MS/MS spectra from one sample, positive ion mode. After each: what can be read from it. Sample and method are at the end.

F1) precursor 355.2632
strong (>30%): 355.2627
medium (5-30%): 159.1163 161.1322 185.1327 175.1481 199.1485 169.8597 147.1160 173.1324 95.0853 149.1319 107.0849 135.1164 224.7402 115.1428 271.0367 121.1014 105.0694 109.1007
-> [M+H-2H2O]+ of C24H38O4; a weak lead is CC(CCC(=O)O)C1CCC2C3CC(=O)C4CC(O)CCC4(C)C3CCC12C or something close to it. Class: Steroids and steroid derivatives. Retention time: 269 s.
Chance of each structure for C24H38O4 [M+H-2H2O]+: 0.10 CC(CCC(=O)O)C1CCC2C3CC(=O)C4CC(O)CCC4(C)C3CCC12C; 0.08 3a,7k-chenodeoxy-cholic-acid, CC(CCC(=O)O)C1CCC2C3C(=O)CC4CC(O)CCC4(C)C3CCC12C; 0.82 other
Peak formulas, by exact mass: 95.0853: C7H11+; 105.0694: C8H9+; 107.0849: C8H11+; 109.1007: C8H13+; 121.1014: C9H13+; 135.1164: C10H15+; 147.1160: C11H15+; 149.1319: C11H17+; 159.1163: C12H15+; 161.1322: C12H17+; 173.1324: C13H17+; 175.1481: C13H19+; 185.1327: C14H17+; 199.1485: C15H19+; 355.2627: C24H35O2+ precursor

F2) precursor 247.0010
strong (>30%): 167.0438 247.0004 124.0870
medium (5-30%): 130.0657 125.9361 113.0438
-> Neutral losses: SO3 to 167.0438. Retention time: 184 s.

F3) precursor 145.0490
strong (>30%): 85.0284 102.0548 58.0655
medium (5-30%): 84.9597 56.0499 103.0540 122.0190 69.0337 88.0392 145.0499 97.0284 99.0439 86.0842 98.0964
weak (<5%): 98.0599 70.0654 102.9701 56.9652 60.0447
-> The ion is C6H9O4+. Some main peaks are unassigned, so the spectrum may be mixed. Retention time: 29 s.

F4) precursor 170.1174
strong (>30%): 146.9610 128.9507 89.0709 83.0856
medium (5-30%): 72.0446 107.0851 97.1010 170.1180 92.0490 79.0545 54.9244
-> The ion is C9H16NO2+. Retention time: 154 s.

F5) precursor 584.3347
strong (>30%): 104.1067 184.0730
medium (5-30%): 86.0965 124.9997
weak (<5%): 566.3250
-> Tentatively the lipid LPC 22:6;O (C30H50NO8P, [M+H]+). Retention time: 312 s.
Peak formulas, by exact mass: 86.0965: C5H12N+; 104.1067: C5H14NO+; 124.9997: C2H6O4P+; 184.0730: C5H15NO4P+; 566.3250: C30H49NO7P+ loss of H2O

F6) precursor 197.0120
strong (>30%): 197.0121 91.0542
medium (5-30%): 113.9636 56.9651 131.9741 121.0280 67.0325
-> Reads as iron adduct ion (FeC5H9N4O+). Retention time: 178 s.

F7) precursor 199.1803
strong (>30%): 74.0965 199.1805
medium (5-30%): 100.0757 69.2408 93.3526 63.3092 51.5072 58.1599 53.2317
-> Ion C11H23N2O+, likely [M+H]+ of C11H22N2O; structure open. Class: Organic carbonic acids and derivatives. Retention time: 390 s.
Chance of each structure for C11H22N2O [M+H]+: 0.11 3-cyclohexyl-1,1-diethylurea, CCN(CC)C(=O)NC1CCCCC1; 0.89 other
Peak formulas, by exact mass: 74.0965: C4H12N+; 100.0757: C5H10NO+ loss of C6H13N; 199.1805: C11H23N2O+ precursor

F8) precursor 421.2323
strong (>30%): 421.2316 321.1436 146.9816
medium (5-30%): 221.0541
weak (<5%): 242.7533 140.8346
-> Tentatively Tri(butoxyethyl)phosphate, CCCCOCCOP(=O)(OCCOCCCC)OCCOCCCC (C18H39O7P, [M+Na]+). Class: Organic phosphoric acids and derivatives. Retention time: 392 s.
Chance of each structure for C18H39O7P [M+Na]+: 0.65 Tri(butoxyethyl)phosphate, CCCCOCCOP(=O)(OCCOCCCC)OCCOCCCC; 0.35 other
Peak formulas, by exact mass: 146.9816: C2H5NaO4P+; 221.0541: C6H15NaO5P+; 321.1436: C12H27NaO6P+; 421.2316: C18H39NaO7P+ precursor

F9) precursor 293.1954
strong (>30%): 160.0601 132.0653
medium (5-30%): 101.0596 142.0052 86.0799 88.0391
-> By mass alone: 101.0596 C5H9O2+, 88.0391 C3H6NO2+. Retention time: 225 s.

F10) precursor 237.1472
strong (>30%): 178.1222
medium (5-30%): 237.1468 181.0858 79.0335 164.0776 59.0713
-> The ion is C14H21O3+. This scan alone may not settle the call. Some main peaks are unassigned, so the spectrum may be mixed. Retention time: 282 s.

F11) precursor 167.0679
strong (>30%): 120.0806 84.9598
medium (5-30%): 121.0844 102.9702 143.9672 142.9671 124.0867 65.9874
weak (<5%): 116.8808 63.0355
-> Unassigned. Retention time: 88 s.

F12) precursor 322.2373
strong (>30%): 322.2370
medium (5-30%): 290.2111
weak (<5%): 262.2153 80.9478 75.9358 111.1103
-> Ion C19H32NO3+, likely [M+H]+ of C19H31NO3; structure open. Retention time: 270 s.
Chance of each structure for C19H31NO3 [M+H]+: 0.09 COC(=O)CC1(CN2CC3(CCCCC3)CC2=O)CCCCC1 (in silico); 0.04 methyl 12-(4-hydroxyanilino)dodecanoate, COC(=O)CCCCCCCCCCCNc1ccc(O)cc1; 0.87 other
Peak formulas, by exact mass: 262.2153: C17H28NO+ loss of C2H4O2; 290.2111: C18H28NO2+ loss of CH4O; 322.2370: C19H32NO3+ precursor

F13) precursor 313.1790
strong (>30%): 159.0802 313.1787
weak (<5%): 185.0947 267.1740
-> Ion C20H25O3+, likely [M+H]+ of C20H24O3; structure open. Class: Prenol lipids. Retention time: 276 s.
Chance of each structure: 0.09 C=C(C)c1ccc2c(c1)C(=O)CC1C(C)(C(=O)O)CCCC21C as [M+H]+ (in silico); 0.08 15-Hydroxy-7-oxodehydroabietic acid, CC(C)(O)c1ccc2c(c1)C(=O)CC1C(C)(C(=O)O)CCCC21C as [M+H-H2O]+; 0.83 other
Peak formulas, by exact mass: 159.0802: C11H11O+; 267.1740: C19H23O+ loss of CH2O2; 313.1787: C20H25O3+ precursor

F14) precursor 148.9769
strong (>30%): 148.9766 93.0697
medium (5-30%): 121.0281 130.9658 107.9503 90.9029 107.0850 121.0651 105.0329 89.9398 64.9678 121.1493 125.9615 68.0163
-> Reads as iron adduct ion (FeC2H7NO3+). This scan alone may not settle the call. Retention time: 183 s.

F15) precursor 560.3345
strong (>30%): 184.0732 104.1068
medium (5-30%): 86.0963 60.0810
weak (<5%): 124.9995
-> Ion C28H51NO8P+, likely [M+H]+ of C28H50NO8P; structure open. Class: Glycerophospholipids. Retention time: 311 s.
Peak formulas, by exact mass: 60.0810: C3H10N+; 86.0963: C5H12N+; 104.1068: C5H14NO+; 124.9995: C2H6O4P+; 184.0732: C5H15NO4P+

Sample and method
Organism or sample type: Mus musculus
MS platform: Q Exactive
Study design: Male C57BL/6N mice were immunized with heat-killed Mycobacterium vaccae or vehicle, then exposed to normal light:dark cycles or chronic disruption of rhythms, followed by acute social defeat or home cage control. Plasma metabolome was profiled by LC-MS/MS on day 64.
Strain: C57BL/6N
Time: day 64
Method: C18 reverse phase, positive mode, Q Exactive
Latitude and longitude as deposited: 40.10 N, 107.25 W
Social defeat: yes
Setting: normal light:dark cycle
Treatment: heat-killed Mycobacterium vaccae immunization
Material: blood plasma
Project: ONR Primary - plasma
